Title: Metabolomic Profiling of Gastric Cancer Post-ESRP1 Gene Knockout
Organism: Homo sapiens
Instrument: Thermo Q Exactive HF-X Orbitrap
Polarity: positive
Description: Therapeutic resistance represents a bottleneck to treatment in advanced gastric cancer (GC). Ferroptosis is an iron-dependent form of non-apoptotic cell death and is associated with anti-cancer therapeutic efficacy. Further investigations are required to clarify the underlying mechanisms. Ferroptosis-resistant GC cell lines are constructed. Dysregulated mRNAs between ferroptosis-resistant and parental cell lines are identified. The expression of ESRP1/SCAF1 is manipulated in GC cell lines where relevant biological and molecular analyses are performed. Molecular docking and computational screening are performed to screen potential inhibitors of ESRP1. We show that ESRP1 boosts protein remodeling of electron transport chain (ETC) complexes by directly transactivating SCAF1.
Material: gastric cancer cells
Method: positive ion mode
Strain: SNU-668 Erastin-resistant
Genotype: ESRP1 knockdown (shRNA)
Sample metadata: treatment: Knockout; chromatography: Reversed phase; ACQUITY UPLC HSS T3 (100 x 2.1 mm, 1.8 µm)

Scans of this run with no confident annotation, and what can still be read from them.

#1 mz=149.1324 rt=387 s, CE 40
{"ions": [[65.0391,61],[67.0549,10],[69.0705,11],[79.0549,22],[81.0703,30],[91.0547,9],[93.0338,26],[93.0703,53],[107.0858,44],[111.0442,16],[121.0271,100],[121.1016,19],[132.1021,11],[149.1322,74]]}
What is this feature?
Neutral losses: C3H6 to 107.0858, C4H8 to 93.0703, C5H8 to 81.0703. Assigned ions: 121.1016 C9H13+, 107.0858 C8H11+, 93.0703 C7H9+, 81.0703 C6H9+, 79.0549 C6H7+, 65.0391 C5H5+. The ion is C11H17+. Possibly formed in the source. The spectrum may be mixed.

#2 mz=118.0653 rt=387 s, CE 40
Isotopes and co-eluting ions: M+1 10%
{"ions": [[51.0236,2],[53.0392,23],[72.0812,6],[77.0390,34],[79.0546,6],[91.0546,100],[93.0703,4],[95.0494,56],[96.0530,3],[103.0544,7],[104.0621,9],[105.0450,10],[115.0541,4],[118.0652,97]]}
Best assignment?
Neutral losses: HCN to 91.0546. Fragments: 91.0546 C7H7+, 77.0390 C6H5+. Ion formula probably C8H8N+. Possibly formed in the source.

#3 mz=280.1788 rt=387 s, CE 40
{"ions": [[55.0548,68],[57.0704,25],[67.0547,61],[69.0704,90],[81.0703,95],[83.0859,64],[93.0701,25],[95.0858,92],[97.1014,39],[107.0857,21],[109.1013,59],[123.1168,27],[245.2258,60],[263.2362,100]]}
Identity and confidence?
Small ions: 95.0858 C7H11+, 81.0703 C6H9+, 69.0704 C5H9+. The spectrum may be mixed.

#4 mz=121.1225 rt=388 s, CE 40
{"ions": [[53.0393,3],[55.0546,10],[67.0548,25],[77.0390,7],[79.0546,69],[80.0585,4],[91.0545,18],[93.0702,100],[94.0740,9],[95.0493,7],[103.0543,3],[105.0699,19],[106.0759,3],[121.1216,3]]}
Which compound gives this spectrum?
Unassigned. The spectrum may be mixed.

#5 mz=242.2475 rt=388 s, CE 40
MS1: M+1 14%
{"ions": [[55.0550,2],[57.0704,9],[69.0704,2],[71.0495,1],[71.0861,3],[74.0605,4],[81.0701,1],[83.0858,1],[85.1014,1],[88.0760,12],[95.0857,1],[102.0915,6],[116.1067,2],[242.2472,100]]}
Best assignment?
Tentatively Pentadecanamide, CCCCCCCCCCCCCCC(N)=O or a related isomer (C15H31NO, [M+H]+). Class: Fatty Acyls.
Candidates for C15H31NO [M+H]+, with the chance of each: Pentadecanamide, CCCCCCCCCCCCCCC(N)=O: 0.29; not listed: 0.71

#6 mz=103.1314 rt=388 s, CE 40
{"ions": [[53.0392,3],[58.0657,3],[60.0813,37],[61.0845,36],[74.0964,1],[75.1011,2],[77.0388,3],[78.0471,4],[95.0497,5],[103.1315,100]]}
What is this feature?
Neutral losses: C3H6 to 61.0845.

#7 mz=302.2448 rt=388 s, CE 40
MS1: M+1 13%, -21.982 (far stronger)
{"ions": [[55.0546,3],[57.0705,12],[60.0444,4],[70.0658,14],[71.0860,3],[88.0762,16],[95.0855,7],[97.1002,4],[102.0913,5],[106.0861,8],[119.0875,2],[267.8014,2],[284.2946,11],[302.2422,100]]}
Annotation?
Small ions: 106.0861 C4H12NO2+, 88.0762 C4H10NO+, 57.0705 C4H9+.

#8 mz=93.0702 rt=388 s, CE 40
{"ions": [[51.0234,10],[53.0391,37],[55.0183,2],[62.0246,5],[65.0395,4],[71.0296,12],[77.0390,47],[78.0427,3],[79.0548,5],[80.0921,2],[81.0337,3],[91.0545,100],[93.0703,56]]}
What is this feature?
The ion is C7H9+.

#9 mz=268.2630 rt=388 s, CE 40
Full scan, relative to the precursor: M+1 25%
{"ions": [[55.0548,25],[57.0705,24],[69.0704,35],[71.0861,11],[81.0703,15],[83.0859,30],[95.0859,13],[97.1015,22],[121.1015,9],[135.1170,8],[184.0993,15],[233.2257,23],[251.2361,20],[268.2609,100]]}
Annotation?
Neutral losses: NH3 to 251.2361, H2O + NH3 to 233.2257. Small ions: 83.0859 C6H11+, 69.0704 C5H9+, 55.0548 C4H7+. Candidate ion formulas, none certain: C17H34NO+ (75% of fragment height).

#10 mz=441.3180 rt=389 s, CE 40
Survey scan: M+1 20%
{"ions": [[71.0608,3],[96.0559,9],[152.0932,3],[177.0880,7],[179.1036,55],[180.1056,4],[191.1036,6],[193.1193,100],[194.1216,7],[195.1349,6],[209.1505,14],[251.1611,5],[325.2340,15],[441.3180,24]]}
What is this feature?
Small ions: 96.0559 C4H6N3+. Candidate ion formulas, none certain: C21H41N6O4+ (89% of fragment height).

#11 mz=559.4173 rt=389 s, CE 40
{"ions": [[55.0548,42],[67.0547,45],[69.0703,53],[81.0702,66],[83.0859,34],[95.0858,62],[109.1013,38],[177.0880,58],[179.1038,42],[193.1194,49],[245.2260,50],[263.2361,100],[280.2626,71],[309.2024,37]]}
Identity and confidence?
Small ions: 95.0858 C7H11+, 81.0702 C6H9+, 69.0703 C5H9+. The spectrum may be mixed.

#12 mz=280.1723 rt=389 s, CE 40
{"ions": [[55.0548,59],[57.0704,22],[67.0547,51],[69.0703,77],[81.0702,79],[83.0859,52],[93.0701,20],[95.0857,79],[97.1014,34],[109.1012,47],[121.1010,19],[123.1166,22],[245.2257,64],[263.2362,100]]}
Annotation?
Small ions: 95.0857 C7H11+, 81.0702 C6H9+, 69.0703 C5H9+. The spectrum may be mixed.

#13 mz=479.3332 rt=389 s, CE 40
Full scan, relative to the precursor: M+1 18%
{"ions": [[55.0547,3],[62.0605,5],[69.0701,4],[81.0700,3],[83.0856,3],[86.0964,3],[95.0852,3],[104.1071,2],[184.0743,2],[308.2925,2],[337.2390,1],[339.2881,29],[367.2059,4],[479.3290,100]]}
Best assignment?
Small ions: 83.0856 C6H11+, 69.0701 C5H9+, 62.0605 C2H8NO+.

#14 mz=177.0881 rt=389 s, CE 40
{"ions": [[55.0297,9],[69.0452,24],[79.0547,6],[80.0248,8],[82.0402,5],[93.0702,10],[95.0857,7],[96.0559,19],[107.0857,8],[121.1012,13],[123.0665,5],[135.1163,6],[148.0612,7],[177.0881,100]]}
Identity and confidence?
Assigned ions: 148.0612 C6H6N5+, 96.0559 C4H6N3+, 82.0402 C3H4N3+, 80.0248 C3H2N3+, 69.0452 C3H5N2+, 55.0297 C2H3N2+. C7H9N6+; most likely C7H8N6 as [M+H]+. No structure assigned.

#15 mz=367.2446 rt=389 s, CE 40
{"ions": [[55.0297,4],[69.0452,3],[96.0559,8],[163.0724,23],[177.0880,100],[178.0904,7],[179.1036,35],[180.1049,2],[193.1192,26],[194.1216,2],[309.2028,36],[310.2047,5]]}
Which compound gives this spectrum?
Small ions: 96.0559 C4H6N3+. Candidate ion formulas, none certain: C17H31N6O3+ (76% of fragment height).

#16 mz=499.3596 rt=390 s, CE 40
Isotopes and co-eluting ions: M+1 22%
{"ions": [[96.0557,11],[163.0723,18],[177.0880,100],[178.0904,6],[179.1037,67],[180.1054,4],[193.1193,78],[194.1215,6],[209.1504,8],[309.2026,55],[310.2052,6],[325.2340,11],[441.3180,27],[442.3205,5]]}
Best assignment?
Small ions: 96.0557 C4H6N3+. Candidate ion formulas, none certain: C24H47N6O5+ (73% of fragment height).

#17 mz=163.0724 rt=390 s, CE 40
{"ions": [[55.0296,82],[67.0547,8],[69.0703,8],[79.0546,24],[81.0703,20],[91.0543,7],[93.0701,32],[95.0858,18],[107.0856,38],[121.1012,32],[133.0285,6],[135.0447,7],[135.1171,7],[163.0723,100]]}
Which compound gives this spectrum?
Small ions: 107.0856 C8H11+, 93.0701 C7H9+, 55.0296 C2H3N2+. The spectrum may be mixed.

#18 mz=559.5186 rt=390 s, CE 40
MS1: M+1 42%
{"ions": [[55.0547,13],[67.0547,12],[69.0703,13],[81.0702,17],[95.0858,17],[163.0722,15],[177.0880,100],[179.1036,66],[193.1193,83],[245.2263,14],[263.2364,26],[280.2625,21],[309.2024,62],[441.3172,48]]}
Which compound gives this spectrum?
The ion is C36H67N2O2+. This ion alone may not settle the call. Much of the strong signal is not assigned to this ion.

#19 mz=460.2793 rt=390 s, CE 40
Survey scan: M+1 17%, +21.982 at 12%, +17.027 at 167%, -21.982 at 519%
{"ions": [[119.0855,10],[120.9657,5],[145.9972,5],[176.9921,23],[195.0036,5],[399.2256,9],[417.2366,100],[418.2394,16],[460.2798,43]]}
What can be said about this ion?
The ion is C21H44NNaO6P+.

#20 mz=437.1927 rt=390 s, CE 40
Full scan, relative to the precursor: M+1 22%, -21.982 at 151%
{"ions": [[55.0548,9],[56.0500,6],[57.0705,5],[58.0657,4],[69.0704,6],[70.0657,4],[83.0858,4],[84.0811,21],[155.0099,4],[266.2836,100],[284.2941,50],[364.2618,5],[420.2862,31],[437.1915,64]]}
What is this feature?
Small ions: 84.0811 C5H10N+, 69.0704 C5H9+, 55.0548 C4H7+. Commonly read as 84.0811 (lysine or pipecolate immonium), though other structures fit.

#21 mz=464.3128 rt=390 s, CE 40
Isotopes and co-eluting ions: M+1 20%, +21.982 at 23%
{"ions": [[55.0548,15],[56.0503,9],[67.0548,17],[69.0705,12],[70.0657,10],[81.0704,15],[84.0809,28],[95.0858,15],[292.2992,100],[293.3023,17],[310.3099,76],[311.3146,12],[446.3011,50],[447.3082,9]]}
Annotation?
Small ions: 84.0809 C5H10N+, 81.0704 C6H9+, 67.0548 C5H7+. Commonly read as 84.0809 (lysine or pipecolate immonium), though other structures fit.

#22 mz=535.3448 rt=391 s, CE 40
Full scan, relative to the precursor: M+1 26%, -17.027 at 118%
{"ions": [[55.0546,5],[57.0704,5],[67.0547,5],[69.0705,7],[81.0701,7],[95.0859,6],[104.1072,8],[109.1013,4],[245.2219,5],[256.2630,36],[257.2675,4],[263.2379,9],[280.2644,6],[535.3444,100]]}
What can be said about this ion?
The ion is C25H52NaO10+. This ion alone may not settle the call.

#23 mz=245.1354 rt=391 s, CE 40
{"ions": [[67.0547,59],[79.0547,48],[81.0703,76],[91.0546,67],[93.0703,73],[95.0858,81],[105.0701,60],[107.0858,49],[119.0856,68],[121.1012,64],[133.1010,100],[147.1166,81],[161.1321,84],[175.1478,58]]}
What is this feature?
Candidate ion formulas, none certain: C16H21S+ (100% of fragment height). If C16H21S+: peaks explained: 161.1321 C12H17+, 147.1166 C11H15+, 133.1010 C10H13+, 95.0858 C7H11+, 93.0703 C7H9+, 81.0703 C6H9+. The spectrum may be mixed.

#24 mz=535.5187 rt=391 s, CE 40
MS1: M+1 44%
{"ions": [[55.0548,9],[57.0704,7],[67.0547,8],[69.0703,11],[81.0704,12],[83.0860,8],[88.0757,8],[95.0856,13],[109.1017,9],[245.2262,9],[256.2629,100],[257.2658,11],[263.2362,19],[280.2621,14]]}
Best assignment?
Small ions: 95.0856 C7H11+, 81.0704 C6H9+, 69.0703 C5H9+.

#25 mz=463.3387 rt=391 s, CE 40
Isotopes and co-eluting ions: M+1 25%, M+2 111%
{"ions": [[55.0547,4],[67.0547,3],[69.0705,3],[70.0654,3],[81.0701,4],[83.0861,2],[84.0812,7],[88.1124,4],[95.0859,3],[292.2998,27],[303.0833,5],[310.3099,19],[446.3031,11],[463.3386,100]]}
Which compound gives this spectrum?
Small ions: 84.0812 C5H10N+, 81.0701 C6H9+, 55.0547 C4H7+. Commonly read as 84.0812 (lysine or pipecolate immonium), though other structures fit. Candidate ion formulas, none certain: C22H48N4O4P+ (78% of fragment height).

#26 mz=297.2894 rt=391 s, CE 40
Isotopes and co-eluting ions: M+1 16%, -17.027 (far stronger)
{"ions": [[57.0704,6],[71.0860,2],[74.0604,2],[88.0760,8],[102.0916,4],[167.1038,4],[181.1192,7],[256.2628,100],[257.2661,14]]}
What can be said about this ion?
Fragments: 256.2628 C16H34NO+, 102.0916 C5H12NO+, 88.0760 C4H10NO+, 57.0704 C4H9+. Ion formula probably C18H37N2O+.

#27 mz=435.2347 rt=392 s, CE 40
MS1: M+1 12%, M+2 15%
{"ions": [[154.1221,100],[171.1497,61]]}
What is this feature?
Ion formula probably C19H40KO8+. This ion alone may not settle the call.

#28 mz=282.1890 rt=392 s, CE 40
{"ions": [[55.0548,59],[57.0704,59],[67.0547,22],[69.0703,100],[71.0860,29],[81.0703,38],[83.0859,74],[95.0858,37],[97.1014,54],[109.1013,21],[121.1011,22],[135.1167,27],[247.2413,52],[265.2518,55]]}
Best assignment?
Small ions: 83.0859 C6H11+, 69.0703 C5H9+, 55.0548 C4H7+. Candidate ion formulas, none certain: C16H28NOS+ (88% of fragment height). The spectrum may be mixed.

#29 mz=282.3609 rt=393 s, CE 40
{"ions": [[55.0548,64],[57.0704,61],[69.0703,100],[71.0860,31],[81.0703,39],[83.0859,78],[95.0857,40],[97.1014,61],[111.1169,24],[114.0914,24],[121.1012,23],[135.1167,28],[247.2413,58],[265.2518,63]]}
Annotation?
Small ions: 69.0703 C5H9+, 57.0704 C4H9+, 55.0548 C4H7+. The spectrum may be mixed.
